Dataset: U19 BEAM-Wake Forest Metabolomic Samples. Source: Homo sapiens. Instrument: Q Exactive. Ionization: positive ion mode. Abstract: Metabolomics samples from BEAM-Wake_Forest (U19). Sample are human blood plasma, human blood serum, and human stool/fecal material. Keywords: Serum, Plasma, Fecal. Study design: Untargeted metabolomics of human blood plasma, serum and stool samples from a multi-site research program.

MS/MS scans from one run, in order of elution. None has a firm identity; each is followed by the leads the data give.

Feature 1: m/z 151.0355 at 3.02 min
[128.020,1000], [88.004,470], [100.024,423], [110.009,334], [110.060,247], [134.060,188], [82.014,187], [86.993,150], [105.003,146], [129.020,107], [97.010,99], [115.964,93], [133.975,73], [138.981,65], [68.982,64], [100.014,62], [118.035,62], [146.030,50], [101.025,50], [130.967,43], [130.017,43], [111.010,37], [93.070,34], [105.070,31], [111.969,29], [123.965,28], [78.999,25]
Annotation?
Likely magnesium adduct ion: MgC5H7N2O2+. This scan alone may not settle the call.

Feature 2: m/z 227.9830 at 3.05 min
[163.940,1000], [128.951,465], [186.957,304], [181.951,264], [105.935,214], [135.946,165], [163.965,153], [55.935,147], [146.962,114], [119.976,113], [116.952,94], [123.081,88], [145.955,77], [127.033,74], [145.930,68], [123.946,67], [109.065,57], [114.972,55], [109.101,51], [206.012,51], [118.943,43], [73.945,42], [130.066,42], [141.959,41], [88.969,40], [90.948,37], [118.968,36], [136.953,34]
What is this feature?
Reads as inorganic or metal-containing ion.

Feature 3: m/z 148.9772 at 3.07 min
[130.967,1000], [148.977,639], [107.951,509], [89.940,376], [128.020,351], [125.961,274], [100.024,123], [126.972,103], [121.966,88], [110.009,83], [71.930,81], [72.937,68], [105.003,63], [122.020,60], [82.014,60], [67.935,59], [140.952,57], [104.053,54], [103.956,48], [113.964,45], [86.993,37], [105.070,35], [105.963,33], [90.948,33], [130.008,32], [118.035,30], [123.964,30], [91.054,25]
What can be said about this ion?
Reads as inorganic or metal-containing ion.

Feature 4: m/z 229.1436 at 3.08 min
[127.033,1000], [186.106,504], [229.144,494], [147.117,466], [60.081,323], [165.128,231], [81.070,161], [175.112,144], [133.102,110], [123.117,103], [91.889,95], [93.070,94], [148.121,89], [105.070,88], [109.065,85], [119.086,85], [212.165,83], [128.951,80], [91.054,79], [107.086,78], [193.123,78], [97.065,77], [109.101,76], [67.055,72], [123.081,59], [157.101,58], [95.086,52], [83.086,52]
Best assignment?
Composition C12H21O4+; not identified further.

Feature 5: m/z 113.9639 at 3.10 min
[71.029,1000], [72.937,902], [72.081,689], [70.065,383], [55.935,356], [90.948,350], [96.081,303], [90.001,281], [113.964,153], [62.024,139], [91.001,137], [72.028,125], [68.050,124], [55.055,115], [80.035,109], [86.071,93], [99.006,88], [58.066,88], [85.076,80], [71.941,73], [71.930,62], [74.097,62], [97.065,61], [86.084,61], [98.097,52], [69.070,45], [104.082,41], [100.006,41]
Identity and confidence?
Likely iron adduct ion: FeC2H4NO+. This scan alone may not settle the call.

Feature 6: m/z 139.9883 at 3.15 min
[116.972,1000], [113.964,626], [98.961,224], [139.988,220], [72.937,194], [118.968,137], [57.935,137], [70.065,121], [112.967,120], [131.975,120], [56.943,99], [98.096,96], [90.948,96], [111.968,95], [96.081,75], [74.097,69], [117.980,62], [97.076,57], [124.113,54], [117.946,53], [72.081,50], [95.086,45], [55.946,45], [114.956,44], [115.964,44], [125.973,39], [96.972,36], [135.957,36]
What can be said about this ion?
Reads as inorganic or metal-containing ion.

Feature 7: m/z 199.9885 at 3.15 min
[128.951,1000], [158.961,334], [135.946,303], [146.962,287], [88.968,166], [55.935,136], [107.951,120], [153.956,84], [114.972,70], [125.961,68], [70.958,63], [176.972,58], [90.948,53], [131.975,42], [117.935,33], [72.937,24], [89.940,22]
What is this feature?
Reads as inorganic or metal-containing ion.

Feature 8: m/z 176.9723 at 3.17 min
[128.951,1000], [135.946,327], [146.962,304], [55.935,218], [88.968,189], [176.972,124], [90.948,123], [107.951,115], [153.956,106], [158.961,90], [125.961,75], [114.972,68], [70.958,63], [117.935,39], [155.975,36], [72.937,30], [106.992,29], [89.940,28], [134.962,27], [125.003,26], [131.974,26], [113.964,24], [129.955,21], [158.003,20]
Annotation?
Reads as inorganic or metal-containing ion.

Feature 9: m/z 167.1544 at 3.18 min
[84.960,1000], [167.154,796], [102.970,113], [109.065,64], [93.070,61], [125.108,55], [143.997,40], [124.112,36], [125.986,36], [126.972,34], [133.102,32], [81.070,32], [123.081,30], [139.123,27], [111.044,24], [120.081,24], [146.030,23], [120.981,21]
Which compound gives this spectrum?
Ion formula probably C10H19N2+. The call may need more than this one scan. Some main peaks are unassigned, so the spectrum may be mixed.

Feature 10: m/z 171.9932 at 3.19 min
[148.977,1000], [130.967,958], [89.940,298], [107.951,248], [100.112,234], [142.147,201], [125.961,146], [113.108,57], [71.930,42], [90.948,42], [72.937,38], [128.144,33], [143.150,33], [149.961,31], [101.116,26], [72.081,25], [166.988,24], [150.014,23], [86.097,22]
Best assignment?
Reads as inorganic or metal-containing ion.

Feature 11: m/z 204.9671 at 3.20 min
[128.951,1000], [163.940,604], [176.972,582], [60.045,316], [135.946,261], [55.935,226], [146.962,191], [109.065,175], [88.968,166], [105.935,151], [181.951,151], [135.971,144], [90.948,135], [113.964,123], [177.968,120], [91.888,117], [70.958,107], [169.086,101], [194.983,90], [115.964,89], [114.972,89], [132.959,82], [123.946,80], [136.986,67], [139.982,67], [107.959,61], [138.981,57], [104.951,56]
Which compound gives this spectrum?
Reads as inorganic or metal-containing ion.

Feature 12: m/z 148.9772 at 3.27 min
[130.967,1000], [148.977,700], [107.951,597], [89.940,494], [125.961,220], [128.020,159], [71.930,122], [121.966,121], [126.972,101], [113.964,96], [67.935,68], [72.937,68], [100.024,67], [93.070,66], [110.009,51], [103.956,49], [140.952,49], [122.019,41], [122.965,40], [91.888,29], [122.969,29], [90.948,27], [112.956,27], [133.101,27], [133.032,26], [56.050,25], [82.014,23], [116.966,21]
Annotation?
Reads as inorganic or metal-containing ion.

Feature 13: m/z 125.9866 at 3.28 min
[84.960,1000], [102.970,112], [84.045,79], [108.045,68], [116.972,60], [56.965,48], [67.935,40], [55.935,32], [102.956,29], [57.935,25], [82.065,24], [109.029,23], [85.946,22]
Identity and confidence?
Likely calcium adduct ion: CaC3H4NO2+.

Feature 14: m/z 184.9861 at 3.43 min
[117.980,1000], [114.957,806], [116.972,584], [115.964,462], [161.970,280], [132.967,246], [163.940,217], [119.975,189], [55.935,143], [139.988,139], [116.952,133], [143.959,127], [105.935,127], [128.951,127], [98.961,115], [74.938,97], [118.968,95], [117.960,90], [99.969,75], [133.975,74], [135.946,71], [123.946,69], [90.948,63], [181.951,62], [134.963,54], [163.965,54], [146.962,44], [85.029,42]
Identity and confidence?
Reads as inorganic or metal-containing ion.

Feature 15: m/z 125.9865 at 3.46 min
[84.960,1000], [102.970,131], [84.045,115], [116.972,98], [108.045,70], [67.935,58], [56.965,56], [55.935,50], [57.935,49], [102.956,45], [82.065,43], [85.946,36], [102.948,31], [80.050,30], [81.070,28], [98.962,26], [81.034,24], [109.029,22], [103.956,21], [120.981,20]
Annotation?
Likely calcium adduct ion: CaC3H4NO2+.
